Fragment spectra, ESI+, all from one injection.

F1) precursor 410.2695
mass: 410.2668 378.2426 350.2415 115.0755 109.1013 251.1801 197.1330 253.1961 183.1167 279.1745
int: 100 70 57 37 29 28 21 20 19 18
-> Neutral losses: CH4O to 378.2426. Fragments with one fitting formula: 115.0755 C6H11O2+, 109.1013 C8H13+. Observed at 11.0 min.

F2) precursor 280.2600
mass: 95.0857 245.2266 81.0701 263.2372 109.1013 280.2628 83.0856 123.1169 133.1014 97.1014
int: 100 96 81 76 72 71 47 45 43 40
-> No annotation. Observed at 11.3 min.

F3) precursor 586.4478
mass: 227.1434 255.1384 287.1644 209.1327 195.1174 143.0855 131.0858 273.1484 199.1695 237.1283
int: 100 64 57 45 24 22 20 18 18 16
assignment: [C16H19O+] [C17H19O2+] [C18H23O3+] [C16H17+] [C15H15+] [C11H11+] - [C17H21O3+] [C12H23O2+] [C17H17O+]
-> Best ion formula, uncertain: C36H60NO5+. Estimated probability 0.64. Observed at 12.2 min.

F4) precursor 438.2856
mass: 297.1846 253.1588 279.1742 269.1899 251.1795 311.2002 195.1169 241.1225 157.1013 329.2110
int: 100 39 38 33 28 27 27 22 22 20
assignment: - - - - - [C21H27O2+] [C15H15+] - [C12H13+] [C21H29O3+]
-> Likely formula C24H36O6 ([M+NH4]+, ion C24H40NO6+). Class: Prenol lipids. Estimated probability 1.00. Observed at 10.8 min.

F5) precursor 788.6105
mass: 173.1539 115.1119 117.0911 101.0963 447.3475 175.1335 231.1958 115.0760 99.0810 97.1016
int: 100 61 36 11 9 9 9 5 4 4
assignment: [C10H21O2+] [C7H15O+] [C6H13O2+] [C6H13O+] - [C9H19O3+] [C13H27O3+] [C6H11O2+] - -
-> Likely formula C40H82O13 ([M+NH4]+, ion C40H86NO13+). Class: Organooxygen compounds. Estimated probability 0.88. Observed at 11.2 min.
Structure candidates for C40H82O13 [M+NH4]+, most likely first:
- 0.49 CCCCOCC(C)OCC(C)OCC(C)OCC(C)OCC(C)OCC(C)OCC(C)OCC(C)OCC(C)OCC(C)OCC(C)OCC(C)O
- 0.15 CCCCOC(C)COC(C)COC(C)COC(C)COC(C)COC(C)COC(C)COC(C)COC(C)COC(C)COC(C)COC(C)CO
- 0.36 none of these

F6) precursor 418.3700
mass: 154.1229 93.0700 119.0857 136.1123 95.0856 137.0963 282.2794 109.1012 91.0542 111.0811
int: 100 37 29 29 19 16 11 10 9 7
assignment: [C9H16NO+] [C7H9+] [C9H11+] [C9H14N+] [C7H11+] [C9H13O+] [C18H36NO+] [C8H13+] [C7H7+] [C7H11O+]
-> Best ion formula, uncertain: C27H48NO2+. Estimated probability 0.60. Observed at 12.2 min.

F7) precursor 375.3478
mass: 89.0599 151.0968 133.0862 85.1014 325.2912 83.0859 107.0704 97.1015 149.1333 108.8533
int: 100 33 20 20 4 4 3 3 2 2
assignment: - [C6H15O4+] - [C6H13+] - - - - - -
-> Likely 2-[2-(2-hexadecoxyethoxy)ethoxy]ethanol, CCCCCCCCCCCCCCCCOCCOCCOCCO or a close isomer (C22H46O4, [M+H]+). Class: Organooxygen compounds. Estimated probability 0.71. Observed at 11.9 min.
Structure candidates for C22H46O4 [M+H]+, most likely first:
- 0.71 2-[2-(2-hexadecoxyethoxy)ethoxy]ethanol, CCCCCCCCCCCCCCCCOCCOCCOCCO
- 0.29 none of these

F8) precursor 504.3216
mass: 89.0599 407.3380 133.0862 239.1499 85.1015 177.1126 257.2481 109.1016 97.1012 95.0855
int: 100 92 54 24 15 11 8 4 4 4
assignment: [C4H9O2+] [C22H47O6+] [C6H13O3+] [C10H23O6+] [C6H13+] [C8H17O4+] [C16H33O2+] [C8H13+] - -
-> Likely C12-alkyl-5-ethoxy-sulfate, CCCCCCCCCCCCOCCOCCOCCOCCOCCOS(=O)(=O)O or a close isomer (C22H46O9S, [M+NH4]+). Class: Organic sulfuric acids and derivatives. Estimated probability 0.74. Observed at 11.7 min.
Structure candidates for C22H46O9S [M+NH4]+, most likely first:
- 0.74 C12-alkyl-5-ethoxy-sulfate, CCCCCCCCCCCCOCCOCCOCCOCCOCCOS(=O)(=O)O
- 0.26 none of these

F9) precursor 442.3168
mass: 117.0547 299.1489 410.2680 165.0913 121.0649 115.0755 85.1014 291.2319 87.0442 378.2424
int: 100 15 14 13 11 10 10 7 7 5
assignment: [C5H9O3+] [C15H23O6+] [C23H38O6+•] [C10H13O2+] [C8H9O+] [C6H11O2+] [C6H13+] [C19H31O2+] [C4H7O2+] -
-> [M+NH4]+ of C24H40O6; a weak lead is CCCCCCCCCc1ccc(OCCOCCOCCOCC(=O)OC)cc1 or something close to it. Estimated probability 0.52. Observed at 11.0 min.
Structure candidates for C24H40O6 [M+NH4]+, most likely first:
- 0.43 CCCCCCCCCc1ccc(OCCOCCOCCOCC(=O)OC)cc1
- 0.04 CCCCCCC(C)(C)c1ccc(OCCOCCOCCOCC(=O)OC)cc1 (in silico)
- 0.53 none of these

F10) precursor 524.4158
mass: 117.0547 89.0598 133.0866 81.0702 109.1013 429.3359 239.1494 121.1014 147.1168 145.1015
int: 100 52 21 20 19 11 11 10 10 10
assignment: [C5H9O3+] - - [C6H9+] [C8H13+] - [C10H23O6+] [C9H13+] [C11H15+] -
-> Likely formula C27H54O8 ([M+NH4]+, ion C27H58NO8+). This scan alone may not settle the call. Estimated probability 0.80. Observed at 11.5 min.

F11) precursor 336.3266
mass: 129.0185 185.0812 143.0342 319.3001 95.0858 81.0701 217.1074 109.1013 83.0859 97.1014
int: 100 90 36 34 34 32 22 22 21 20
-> Best ion formula, uncertain: C22H42NO+. Observed at 11.8 min.

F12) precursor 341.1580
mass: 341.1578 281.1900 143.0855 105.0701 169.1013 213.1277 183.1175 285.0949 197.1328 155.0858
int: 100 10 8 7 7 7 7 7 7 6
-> Neutral losses: C4H8 to 285.0949. Fragments with one fitting formula: 169.1013 C13H13+, 155.0858 C12H11+, 143.0855 C11H11+, 105.0701 C8H9+. Candidate ion formulas, none certain: C21H25O2S+ 0.48. Observed at 11.8 min.

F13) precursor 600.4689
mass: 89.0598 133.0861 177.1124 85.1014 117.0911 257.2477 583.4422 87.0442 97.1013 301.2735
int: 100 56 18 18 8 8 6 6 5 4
assignment: [C4H9O2+] [C6H13O3+] [C8H17O4+] [C6H13+] [C6H13O2+] [C16H33O2+] [C30H63O10+] [C4H7O2+] [C7H13+] [C18H37O3+]
-> [M+NH4]+ of C30H62O10; a weak lead is CCCCCCCCCCOCC(C)OCC(C)OCCOCCOCCOCCOCCOCCOCCO or something close to it. Class: Organooxygen compounds. Estimated probability 0.50. Observed at 10.8 min.
Structure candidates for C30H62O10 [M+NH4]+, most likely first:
- 0.50 CCCCCCCCCCOCC(C)OCC(C)OCCOCCOCCOCCOCCOCCOCCO
- 0.03 Polidocanol, CCCCCCCCCCCCOCCOCCOCCOCCOCCOCCOCCOCCOCCO
- 0.47 none of these

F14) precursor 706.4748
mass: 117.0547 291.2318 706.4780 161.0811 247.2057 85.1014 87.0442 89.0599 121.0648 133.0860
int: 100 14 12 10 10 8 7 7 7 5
assignment: [C5H9O3+] [C19H31O2+] [C36H68NO12+ (precursor)] [C7H13O4+] [C17H27O+] [C6H13+] [C4H7O2+] [C4H9O2+] [C8H9O+] [C6H13O3+]
-> [M+NH4]+ of C36H64O12; best candidate, uncertain: CCCCCCCCCc1ccc(OCCOCCOCCOCCOCCOCCOCCOCCOCCOCC(=O)OC)cc1. Class: Phenol ethers. Estimated probability 0.61. Observed at 10.9 min.
Structure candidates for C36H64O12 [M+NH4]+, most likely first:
- 0.61 CCCCCCCCCc1ccc(OCCOCCOCCOCCOCCOCCOCCOCCOCCOCC(=O)OC)cc1
- 0.06 CCCCCCCCCc1ccc(OCCOCCOCCOCCOCCOCCOCCOCCOCCOCCC(=O)O)cc1
- 0.33 none of these

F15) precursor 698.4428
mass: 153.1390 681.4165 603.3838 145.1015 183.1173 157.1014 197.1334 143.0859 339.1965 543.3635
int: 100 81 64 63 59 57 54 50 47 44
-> Neutral losses: NH3 to 681.4165. Fragments with one fitting formula: 157.1014 C12H13+, 153.1390 C9H17N2+, 143.0859 C11H11+. Candidate ion formulas, none certain: C32H64N3O13+ 0.34; C36H64N3O8S+ 0.16. Observed at 12.0 min.

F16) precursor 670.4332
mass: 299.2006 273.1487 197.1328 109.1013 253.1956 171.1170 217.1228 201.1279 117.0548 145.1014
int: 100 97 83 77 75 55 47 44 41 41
assignment: [C20H27O2+] [C17H21O3+] [C15H17+] [C8H13+] [C19H25+] [C13H15+] [C14H17O2+] [C14H17O+] [C5H9O3+] -
-> Best ion formula, uncertain: C39H60NO8+. Estimated probability 0.53. Observed at 11.7 min.

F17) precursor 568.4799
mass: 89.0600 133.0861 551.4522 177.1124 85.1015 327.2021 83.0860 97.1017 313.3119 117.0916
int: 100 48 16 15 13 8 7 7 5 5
assignment: - - [C30H63O8+] - [C6H13+] [C14H31O8+] [C6H11+] [C7H13+] - [C6H13O2+]
-> [M+NH4]+ of C30H62O8; a weak lead is CCCCCCCCCCCCCCCCOCCOCCOCCOCCOCCOCCOCCO or something close to it. Class: Organooxygen compounds. Estimated probability 0.69. Observed at 11.8 min.
Structure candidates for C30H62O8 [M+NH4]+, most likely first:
- 0.69 CCCCCCCCCCCCCCCCOCCOCCOCCOCCOCCOCCOCCO
- 0.31 none of these

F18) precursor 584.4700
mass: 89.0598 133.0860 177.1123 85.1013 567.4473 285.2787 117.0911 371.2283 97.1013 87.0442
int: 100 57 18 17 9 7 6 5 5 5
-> Fragments with one fitting formula: 133.0860 C6H13O3+, 117.0911 C6H13O2+, 97.1013 C7H13+, 89.0598 C4H9O2+, 85.1013 C6H13+. Often a marker: 133.0860 (polyethylene glycol unit), 89.0598 (polyethylene glycol unit); isomers are possible. Observed at 11.3 min.

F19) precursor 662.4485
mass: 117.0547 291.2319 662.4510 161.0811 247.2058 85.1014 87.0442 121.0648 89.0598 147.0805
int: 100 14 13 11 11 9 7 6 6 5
assignment: [C5H9O3+] [C19H31O2+] [C34H64NO11+ (precursor)] [C7H13O4+] [C17H27O+] [C6H13+] [C4H7O2+] [C8H9O+] [C4H9O2+] [C10H11O+]
-> [M+NH4]+ of C34H60O11; a weak lead is CCCCCCCCCc1ccc(OCCOCCOCCOCCOCCOCCOCCOCCOCC(=O)OC)cc1 or something close to it. Estimated probability 0.52. Observed at 10.9 min.
Structure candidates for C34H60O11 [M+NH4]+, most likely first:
- 0.40 CCCCCCCCCc1ccc(OCCOCCOCCOCCOCCOCCOCCOCCOCC(=O)OC)cc1
- 0.05 CCCCCCCCCc1ccc(OCCOCCOCCOCCOCCOCCOCCOCCOCCC(=O)O)cc1
- 0.03 CCC(C)(C)CC(C)(C)c1ccc(OCCOCCOCCOCCOCCOCCOCCOCCOCC(=O)OC)cc1 (in silico)
- 0.52 none of these

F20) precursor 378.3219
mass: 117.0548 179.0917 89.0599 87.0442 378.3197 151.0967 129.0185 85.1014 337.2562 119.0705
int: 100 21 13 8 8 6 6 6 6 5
assignment: [C5H9O3+] [C7H15O5+] - [C4H7O2+] [C20H44NO5+ (precursor)] [C6H15O4+] - [C6H13+] - [C5H11O3+]
-> [M+NH4]+ of C20H40O5; a weak lead is methyl 2-[2-(2-tridecoxyethoxy)ethoxy]acetate, CCCCCCCCCCCCCOCCOCCOCC(=O)OC or something close to it. Estimated probability 0.54. Observed at 11.4 min.
Structure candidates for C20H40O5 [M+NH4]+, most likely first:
- 0.54 methyl 2-[2-(2-tridecoxyethoxy)ethoxy]acetate, CCCCCCCCCCCCCOCCOCCOCC(=O)OC
- 0.46 none of these

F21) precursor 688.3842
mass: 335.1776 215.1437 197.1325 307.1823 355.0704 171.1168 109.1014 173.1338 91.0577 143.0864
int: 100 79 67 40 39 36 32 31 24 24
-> Fragments with one fitting formula: 171.1168 C13H15+, 109.1014 C8H13+. Observed at 11.8 min.

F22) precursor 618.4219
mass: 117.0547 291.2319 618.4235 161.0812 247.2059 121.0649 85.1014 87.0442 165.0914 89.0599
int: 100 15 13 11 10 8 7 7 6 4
assignment: [C5H9O3+] [C19H31O2+] [C32H60NO10+ (precursor)] [C7H13O4+] [C17H27O+] [C8H9O+] [C6H13+] [C4H7O2+] [C10H13O2+] [C4H9O2+]
-> [M+NH4]+ of C32H56O10; a weak lead is CCCCCCCCCc1ccc(OCCOCCOCCOCCOCCOCCOCCOCC(=O)OC)cc1 or something close to it. Class: Phenol ethers. Estimated probability 0.53. Observed at 10.9 min.
Structure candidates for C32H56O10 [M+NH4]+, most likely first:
- 0.35 CCCCCCCCCc1ccc(OCCOCCOCCOCCOCCOCCOCCOCC(=O)OC)cc1
- 0.07 CCCCCCCCCc1ccc(OCCOCCOCCOCCOCCOCCOCCOCCC(=O)O)cc1
- 0.58 none of these

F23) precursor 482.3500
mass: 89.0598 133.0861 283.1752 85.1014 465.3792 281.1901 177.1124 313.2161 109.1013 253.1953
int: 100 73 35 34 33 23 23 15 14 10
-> Fragments with one fitting formula: 133.0861 C6H13O3+, 109.1013 C8H13+, 89.0598 C4H9O2+, 85.1014 C6H13+. Often a marker: 133.0861 (polyethylene glycol unit), 89.0598 (polyethylene glycol unit); isomers are possible. Observed at 10.8 min.

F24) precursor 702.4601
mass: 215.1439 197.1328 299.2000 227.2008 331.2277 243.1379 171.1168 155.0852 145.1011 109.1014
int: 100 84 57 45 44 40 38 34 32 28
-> Fragments with one fitting formula: 171.1168 C13H15+, 155.0852 C12H11+, 109.1014 C8H13+. Observed at 11.6 min.

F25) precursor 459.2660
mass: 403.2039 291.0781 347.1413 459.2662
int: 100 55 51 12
assignment: [C23H32O4P+] [C15H16O4P+] [C19H24O4P+] [C27H40O4P+ (precursor)]
-> Best ion formula, uncertain: C27H40O4P+. Estimated probability 0.54. Observed at 11.3 min.

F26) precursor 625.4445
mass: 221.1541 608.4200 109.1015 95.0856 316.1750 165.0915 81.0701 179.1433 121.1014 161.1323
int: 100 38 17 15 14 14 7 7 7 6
assignment: [C14H21O2+] - [C8H13+] [C7H11+] [C15H26NO6+] [C10H13O2+] [C6H9+] [C12H19O+] [C9H13+] [C12H17+]
-> Best ion formula, uncertain: C34H61N2O8+. This scan alone may not settle the call. Estimated probability 0.78. Observed at 11.7 min.

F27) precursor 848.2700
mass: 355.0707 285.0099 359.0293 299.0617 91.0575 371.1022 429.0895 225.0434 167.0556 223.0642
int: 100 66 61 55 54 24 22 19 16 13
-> Reads as siloxane background ion. Estimated probability 0.95. Observed at 12.0 min.

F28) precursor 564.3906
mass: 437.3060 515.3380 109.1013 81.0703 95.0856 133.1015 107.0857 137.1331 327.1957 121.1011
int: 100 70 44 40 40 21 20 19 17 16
assignment: [C29H41O3+] [C31H47O6+] [C8H13+] [C6H9+] [C7H11+] [C10H13+] [C8H11+] [C10H17+] - [C9H13+]
-> Best ion formula, uncertain: C32H54NO7+. Estimated probability 0.72. Observed at 11.2 min.

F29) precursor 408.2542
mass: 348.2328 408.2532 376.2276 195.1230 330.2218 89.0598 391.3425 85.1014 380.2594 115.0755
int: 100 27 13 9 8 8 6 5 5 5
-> Neutral losses: CH4O to 376.2276, C2H4O2 to 348.2328. Candidate ion formulas, none certain: C26H34NO3+ 0.74. Assuming C26H34NO3+: main product ions: 380.2594 C25H34NO2+, 376.2276 C25H30NO2+, 348.2328 C24H30NO+, 330.2218 C24H28N+, 115.0755 C6H11O2+, 85.1014 C6H13+. Observed at 11.0 min.

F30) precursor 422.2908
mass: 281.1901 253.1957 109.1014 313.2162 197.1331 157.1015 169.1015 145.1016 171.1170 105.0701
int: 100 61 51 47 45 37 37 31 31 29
assignment: - - [C8H13+] [C21H29O2+] [C15H17+] [C12H13+] [C13H13+] - [C13H15+] [C8H9+]
-> Likely formula C24H36O5 ([M+NH4]+, ion C24H40NO5+). Estimated probability 0.97. Observed at 11.0 min.

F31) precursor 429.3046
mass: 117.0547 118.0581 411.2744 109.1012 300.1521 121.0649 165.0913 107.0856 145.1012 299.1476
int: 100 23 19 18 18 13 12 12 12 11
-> Best ion formula, uncertain: C23H42NO6+. The selected precursor is its M+1 isotope peak. Estimated probability 0.57. Observed at 10.8 min.

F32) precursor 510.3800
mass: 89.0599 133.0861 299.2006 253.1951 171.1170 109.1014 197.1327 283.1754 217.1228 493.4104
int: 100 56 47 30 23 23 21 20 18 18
assignment: - - - [C19H25+] [C13H15+] [C8H13+] [C15H17+] - [C14H17O2+] -
-> Best ion formula, uncertain: C29H52NO6+. This scan alone may not settle the call. Estimated probability 0.68. Observed at 11.6 min.

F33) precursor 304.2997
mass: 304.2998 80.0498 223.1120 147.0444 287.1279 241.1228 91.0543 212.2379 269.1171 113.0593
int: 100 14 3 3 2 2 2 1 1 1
assignment: [C21H38N+ (precursor)] [C5H6N+] - - - - [C7H7+] [C14H30N+] - -
-> The ion is C21H38N+. Class: Pyridines and derivatives. This scan alone may not settle the call. Estimated probability 0.98. Observed at 12.1 min.

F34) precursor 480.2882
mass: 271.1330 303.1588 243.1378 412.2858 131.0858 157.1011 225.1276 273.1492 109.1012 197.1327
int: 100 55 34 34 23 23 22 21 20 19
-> Fragments with one fitting formula: 157.1011 C12H13+, 109.1012 C8H13+. Candidate ion formulas, none certain: C26H43NO5P+ 0.23. Observed at 11.0 min.

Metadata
Source given for the study: environmental samples
Instrument: Q Exactive
Extract: solid-phase extraction (PPL)
Material: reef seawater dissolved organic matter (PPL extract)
Setting: coral reef, Moorea
Data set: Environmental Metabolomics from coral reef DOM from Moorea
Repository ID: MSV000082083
